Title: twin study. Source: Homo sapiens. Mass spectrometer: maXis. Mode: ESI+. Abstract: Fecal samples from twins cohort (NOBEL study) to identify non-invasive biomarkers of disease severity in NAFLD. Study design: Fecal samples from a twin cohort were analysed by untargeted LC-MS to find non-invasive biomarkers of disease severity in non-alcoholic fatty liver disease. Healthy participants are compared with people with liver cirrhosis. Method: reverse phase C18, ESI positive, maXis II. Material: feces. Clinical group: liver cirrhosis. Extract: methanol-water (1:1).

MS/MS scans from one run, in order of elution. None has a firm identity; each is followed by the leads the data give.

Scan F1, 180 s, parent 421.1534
strong (>30%): 207.0897 [C14H11N2+] 375.1383 190.0637 [C14H8N+] 235.0979 [C13H16ClN2+]
medium (5-30%): 180.0822 192.0908 206.0842 [C13H15Cl+•] 208.0947 339.1619 192.0691 [C12H13Cl+•] 205.0723 379.1358 115.0545 310.1278
Which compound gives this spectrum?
[M+H]+ of C22H21ClN6O; best candidate, uncertain: Losartan Carboxaldehyde, CCCCc1nc(Cl)c(C=O)n1Cc1ccc(-c2ccccc2-c2nn[nH]n2)cc1.
Chance of each structure for C22H21ClN6O [M+H]+: Losartan Carboxaldehyde, CCCCc1nc(Cl)c(C=O)n1Cc1ccc(-c2ccccc2-c2nn[nH]n2)cc1, p=58%; CCCCc1nc(Cl)c(C=O)n1Cc1cccc(-c2ccccc2-c2nn[nH]n2)c1, p=7%; CCCCc1nc(Cl)c(C=O)n1Cc1ccc(-c2ccccc2)c(-c2nn[nH]n2)c1, p=6%; other, p=29%

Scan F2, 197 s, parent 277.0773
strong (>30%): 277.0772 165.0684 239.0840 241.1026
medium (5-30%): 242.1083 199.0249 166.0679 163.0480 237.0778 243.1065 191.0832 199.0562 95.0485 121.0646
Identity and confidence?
By mass alone: 121.0646 C8H9O+.

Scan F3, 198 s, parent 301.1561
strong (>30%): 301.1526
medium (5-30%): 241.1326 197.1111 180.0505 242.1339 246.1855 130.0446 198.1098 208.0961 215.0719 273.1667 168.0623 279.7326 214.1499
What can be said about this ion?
Best ion formula, uncertain: C17H21N2O3+. A better scan would help confirm this.

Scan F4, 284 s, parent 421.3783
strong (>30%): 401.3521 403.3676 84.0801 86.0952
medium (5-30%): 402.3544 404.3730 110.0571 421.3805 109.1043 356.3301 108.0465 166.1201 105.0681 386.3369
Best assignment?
Best ion formula, uncertain: C26H49N2O2+.

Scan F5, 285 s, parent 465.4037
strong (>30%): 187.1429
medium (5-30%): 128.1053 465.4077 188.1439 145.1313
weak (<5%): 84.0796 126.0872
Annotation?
Tentative formulas, best first: C28H53N2O3+ (57% of fragment height). If right, neutral C28H52N2O3, [M+H]+. Assuming C28H53N2O3+: main product ions: 187.1429 C9H19N2O2+, 128.1053 C7H14NO+, 84.0796 C5H10N+.

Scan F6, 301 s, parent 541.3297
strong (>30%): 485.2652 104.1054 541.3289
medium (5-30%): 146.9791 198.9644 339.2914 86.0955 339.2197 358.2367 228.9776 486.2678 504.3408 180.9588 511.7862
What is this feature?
Mass differences fit C4H8 to 485.2652. By mass alone: 104.1054 C5H14NO+, 86.0955 C5H12N+. Commonly read as 104.1054 (choline), though other structures fit.

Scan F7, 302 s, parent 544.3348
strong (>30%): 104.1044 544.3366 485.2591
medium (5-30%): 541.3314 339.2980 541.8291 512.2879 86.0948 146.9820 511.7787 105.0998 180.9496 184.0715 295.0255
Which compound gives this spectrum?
Ion formula C26H52NNaO7P+; adduct and structure open.

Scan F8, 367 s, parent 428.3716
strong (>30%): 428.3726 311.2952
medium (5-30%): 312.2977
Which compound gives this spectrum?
Best ion formula, uncertain: C25H50NO4+. A better scan would help confirm this.

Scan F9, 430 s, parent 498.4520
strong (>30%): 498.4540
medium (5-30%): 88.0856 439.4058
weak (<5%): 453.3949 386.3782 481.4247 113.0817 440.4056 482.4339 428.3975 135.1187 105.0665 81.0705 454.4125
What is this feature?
Mass differences fit NH3 to 481.4247. By mass alone: 88.0856 C3H10N3+.

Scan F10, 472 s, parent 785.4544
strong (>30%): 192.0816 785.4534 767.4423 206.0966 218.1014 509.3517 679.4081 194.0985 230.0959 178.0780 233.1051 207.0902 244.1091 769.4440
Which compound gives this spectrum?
Mass differences fit H2O to 767.4423.

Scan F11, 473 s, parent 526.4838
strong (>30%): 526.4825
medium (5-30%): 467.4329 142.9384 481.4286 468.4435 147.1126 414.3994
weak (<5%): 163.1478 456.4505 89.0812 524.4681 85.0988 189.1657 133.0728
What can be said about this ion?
By mass alone: 163.1478 C12H19+.

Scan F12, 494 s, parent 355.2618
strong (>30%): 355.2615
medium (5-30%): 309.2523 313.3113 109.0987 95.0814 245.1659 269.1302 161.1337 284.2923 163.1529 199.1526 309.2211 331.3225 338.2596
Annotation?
Best ion formula, uncertain: C24H35O2+. A better scan would help confirm this.

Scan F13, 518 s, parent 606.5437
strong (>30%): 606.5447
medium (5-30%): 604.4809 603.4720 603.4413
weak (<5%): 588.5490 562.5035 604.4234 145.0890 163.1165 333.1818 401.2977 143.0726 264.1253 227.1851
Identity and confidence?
Unassigned.

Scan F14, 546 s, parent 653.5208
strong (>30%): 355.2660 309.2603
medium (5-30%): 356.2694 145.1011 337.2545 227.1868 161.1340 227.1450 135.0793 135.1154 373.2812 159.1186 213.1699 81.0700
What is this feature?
By mass alone: 145.1011 C11H13+, 135.1154 C10H15+, 81.0700 C6H9+.

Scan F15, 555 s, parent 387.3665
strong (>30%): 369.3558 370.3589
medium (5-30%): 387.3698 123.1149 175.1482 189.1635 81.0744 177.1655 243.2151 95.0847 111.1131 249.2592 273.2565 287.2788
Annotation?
Mass differences fit H2O to 369.3558. By mass alone: 95.0847 C7H11+.
